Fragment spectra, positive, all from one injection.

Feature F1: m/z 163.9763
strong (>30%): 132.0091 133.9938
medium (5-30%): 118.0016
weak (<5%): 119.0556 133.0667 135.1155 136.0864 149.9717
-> Likely inorganic or metal-containing ion. This scan alone may not settle the call. (p = 0.77). Elutes at 18.9 min.

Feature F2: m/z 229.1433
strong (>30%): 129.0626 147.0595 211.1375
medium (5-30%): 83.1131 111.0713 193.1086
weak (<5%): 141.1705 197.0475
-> Best ion formula, uncertain: C12H21O4+. This scan alone may not settle the call. Much of the strong signal is not assigned to this ion. Elutes at 19.0 min.

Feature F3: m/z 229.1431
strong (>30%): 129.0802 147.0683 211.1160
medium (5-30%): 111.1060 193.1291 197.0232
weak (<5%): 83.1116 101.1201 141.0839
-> Composition C12H21O4+; not identified further. This scan alone may not settle the call. Much of the strong signal is not assigned to this ion. Elutes at 18.9 min.

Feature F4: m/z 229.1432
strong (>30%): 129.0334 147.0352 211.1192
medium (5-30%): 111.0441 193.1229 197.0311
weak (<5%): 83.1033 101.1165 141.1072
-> Precursor loses 2 H2O to 193.1229. Best ion formula, uncertain: C12H21O4+. This scan alone may not settle the call. Much of the strong signal is not assigned to this ion. Elutes at 18.9 min.

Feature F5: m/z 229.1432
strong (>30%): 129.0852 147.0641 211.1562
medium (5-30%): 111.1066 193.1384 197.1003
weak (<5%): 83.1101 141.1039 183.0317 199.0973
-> Best ion formula, uncertain: C12H21O4+. This scan alone may not settle the call. Much of the strong signal is not assigned to this ion. Elutes at 19.0 min.

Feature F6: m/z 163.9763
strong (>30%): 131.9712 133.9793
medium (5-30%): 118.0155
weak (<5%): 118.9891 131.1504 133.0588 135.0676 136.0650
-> Likely inorganic or metal-containing ion. This scan alone may not settle the call. (p = 0.64). Elutes at 18.9 min.

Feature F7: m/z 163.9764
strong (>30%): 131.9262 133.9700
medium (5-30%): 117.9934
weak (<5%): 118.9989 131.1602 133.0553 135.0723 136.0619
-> Likely inorganic or metal-containing ion. This scan alone may not settle the call. (p = 0.69). Elutes at 19.0 min.

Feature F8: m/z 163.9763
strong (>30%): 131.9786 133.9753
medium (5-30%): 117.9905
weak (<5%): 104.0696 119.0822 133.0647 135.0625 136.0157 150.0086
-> Likely inorganic or metal-containing ion. This scan alone may not settle the call. (p = 0.66). Elutes at 19.0 min.

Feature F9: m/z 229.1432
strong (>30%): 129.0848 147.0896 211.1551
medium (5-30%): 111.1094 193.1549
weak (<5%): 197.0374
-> Best ion formula, uncertain: C12H21O4+. This scan alone may not settle the call. Much of the strong signal is not assigned to this ion. Elutes at 18.9 min.

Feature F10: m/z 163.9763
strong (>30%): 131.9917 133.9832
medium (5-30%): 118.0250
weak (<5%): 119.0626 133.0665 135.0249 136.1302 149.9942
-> Likely inorganic or metal-containing ion. This scan alone may not settle the call. (p = 0.76). Elutes at 19.0 min.

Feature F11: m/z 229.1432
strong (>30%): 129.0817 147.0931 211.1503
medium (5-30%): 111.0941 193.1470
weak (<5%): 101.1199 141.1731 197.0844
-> Best ion formula, uncertain: C12H21O4+. This scan alone may not settle the call. Much of the strong signal is not assigned to this ion. Elutes at 18.9 min.

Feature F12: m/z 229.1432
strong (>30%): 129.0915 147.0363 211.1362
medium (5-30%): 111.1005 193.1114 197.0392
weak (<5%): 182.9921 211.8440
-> Best ion formula, uncertain: C12H21O4+. This scan alone may not settle the call. Elutes at 19.0 min.

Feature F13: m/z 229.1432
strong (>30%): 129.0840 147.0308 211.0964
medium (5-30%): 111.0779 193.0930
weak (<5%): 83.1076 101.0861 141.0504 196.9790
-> Best ion formula, uncertain: C12H21O4+. This scan alone may not settle the call. Much of the strong signal is not assigned to this ion. Elutes at 19.0 min.

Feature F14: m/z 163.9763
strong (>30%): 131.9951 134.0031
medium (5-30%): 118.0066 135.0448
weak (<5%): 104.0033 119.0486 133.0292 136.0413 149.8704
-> Likely inorganic or metal-containing ion. This scan alone may not settle the call. (p = 0.78). Elutes at 18.9 min.

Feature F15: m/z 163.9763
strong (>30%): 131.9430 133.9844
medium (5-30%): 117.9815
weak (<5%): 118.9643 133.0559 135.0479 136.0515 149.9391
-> Likely inorganic or metal-containing ion. This scan alone may not settle the call. (p = 0.75). Elutes at 19.0 min.

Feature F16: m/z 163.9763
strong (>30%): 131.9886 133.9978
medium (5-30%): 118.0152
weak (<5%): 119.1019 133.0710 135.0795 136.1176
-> Likely inorganic or metal-containing ion. This scan alone may not settle the call. (p = 0.76). Elutes at 18.9 min.

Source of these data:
Organism: Homo sapiens
MS platform: LTQ Orbitrap Velos (Thermo Scientific)
Material: maternal plasma
Study: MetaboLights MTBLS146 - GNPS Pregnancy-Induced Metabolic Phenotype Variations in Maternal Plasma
